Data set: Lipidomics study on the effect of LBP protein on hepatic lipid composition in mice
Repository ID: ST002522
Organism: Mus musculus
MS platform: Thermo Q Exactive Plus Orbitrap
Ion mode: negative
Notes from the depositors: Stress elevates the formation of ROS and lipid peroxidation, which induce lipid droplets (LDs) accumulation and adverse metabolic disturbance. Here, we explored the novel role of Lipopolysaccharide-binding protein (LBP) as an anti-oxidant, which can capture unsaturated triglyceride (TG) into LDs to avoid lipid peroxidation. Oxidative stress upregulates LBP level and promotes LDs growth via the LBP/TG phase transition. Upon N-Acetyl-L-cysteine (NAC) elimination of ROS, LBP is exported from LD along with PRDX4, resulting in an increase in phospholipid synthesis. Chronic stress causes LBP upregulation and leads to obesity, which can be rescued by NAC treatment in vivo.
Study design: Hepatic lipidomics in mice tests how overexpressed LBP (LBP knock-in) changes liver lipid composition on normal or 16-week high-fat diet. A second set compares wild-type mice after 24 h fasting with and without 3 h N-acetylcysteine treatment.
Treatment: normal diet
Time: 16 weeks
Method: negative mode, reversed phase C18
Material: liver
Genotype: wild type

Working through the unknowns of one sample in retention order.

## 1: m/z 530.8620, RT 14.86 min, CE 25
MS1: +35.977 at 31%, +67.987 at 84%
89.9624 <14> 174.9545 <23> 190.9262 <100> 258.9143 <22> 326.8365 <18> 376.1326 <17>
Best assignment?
Likely inorganic or metal-containing ion. Confidence 0.80.

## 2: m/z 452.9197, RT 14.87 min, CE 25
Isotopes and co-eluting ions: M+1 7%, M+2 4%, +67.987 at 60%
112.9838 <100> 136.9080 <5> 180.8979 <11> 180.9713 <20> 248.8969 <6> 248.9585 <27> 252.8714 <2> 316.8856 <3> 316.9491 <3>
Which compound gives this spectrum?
Likely inorganic or metal-containing ion. Confidence 0.80.

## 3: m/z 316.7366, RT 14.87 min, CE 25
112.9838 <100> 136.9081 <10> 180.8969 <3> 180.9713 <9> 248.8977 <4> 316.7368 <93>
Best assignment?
Likely inorganic or metal-containing ion. Confidence 0.80. The spectrum may be mixed.

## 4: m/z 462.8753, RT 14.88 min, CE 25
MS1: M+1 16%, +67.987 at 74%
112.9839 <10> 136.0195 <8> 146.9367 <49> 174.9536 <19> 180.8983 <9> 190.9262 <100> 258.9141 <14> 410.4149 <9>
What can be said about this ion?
Likely inorganic or metal-containing ion. Confidence 0.80.

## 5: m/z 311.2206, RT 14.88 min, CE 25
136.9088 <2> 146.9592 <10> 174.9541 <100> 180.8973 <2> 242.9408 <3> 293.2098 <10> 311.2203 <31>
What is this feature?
Ion formula probably C18H31O4-. Some main peaks are unassigned, so the spectrum may be mixed. The spectrum may be mixed.

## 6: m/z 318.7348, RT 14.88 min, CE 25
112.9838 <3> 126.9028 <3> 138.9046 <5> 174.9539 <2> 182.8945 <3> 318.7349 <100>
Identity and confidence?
Likely inorganic or metal-containing ion. Confidence 0.80.

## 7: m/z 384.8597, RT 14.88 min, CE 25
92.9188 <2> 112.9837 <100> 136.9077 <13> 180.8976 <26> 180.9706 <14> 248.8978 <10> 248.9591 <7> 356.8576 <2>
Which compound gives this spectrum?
Likely inorganic or metal-containing ion. Confidence 0.80. The spectrum may be mixed.

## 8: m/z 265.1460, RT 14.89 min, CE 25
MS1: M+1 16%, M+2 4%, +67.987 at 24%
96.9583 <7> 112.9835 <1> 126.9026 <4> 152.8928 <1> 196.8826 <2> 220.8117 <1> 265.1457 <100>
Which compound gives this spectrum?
Likely inorganic or metal-containing ion. Confidence 0.80.
